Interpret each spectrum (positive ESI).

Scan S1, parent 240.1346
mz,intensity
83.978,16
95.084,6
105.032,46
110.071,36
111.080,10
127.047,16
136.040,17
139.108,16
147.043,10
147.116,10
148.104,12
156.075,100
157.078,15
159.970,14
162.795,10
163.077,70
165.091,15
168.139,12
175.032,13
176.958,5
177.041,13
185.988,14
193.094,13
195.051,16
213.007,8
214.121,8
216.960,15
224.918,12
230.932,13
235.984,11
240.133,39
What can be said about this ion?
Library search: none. Formula: undetermined. Fragments with one fitting formula: 165.091 C10H13O2+, 147.116 C11H15+, 110.071 C5H8N3+. Retention time: 1.7 min.

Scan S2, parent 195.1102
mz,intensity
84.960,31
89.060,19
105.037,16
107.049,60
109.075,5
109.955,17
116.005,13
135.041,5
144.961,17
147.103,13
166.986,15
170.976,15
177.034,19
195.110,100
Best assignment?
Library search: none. Formula: undetermined. Fragments with one fitting formula: 89.060 C4H9O2+. Retention time: 1.6 min.

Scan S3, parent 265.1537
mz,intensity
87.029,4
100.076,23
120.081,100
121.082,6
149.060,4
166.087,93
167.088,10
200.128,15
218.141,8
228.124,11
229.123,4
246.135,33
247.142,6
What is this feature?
[M+H]+ of C14H20N2O3; a weak lead is 2-(5-aminopentanoylamino)-3-phenylpropanoic acid, NCCCCC(=O)NC(Cc1ccccc1)C(=O)O or something close to it. Class: Carboxylic acids and derivatives. Estimated probability 0.51. Retention time: 1.1 min.
Candidates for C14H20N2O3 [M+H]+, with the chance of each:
2-(5-aminopentanoylamino)-3-phenylpropanoic acid, NCCCCC(=O)NC(Cc1ccccc1)C(=O)O 0.23
2-(4-aminopentanoylamino)-3-phenylpropanoic acid, CC(N)CCC(=O)NC(Cc1ccccc1)C(=O)O 0.11
2-[(4-amino-2-methylbutanoyl)amino]-3-phenylpropanoic acid, CC(CCN)C(=O)NC(Cc1ccccc1)C(=O)O 0.04
something else 0.62
Assigned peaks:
200.128: C10H18NO3+ (C4H3N lost)
166.087: C9H12NO2+ (C5H9NO lost)
149.060: C9H9O2+ (C5H12N2O lost)
120.081: C8H10N+ (C6H11NO3 lost)
100.076: C5H10NO+ (C9H11NO2 lost)

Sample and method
Species: Homo sapiens
Acquired on: maXis
Sample metadata: extract: 90% EtOH; clinical group: vaginal birth; material: stool; treatment: antibiotic use within <6 months
Dataset: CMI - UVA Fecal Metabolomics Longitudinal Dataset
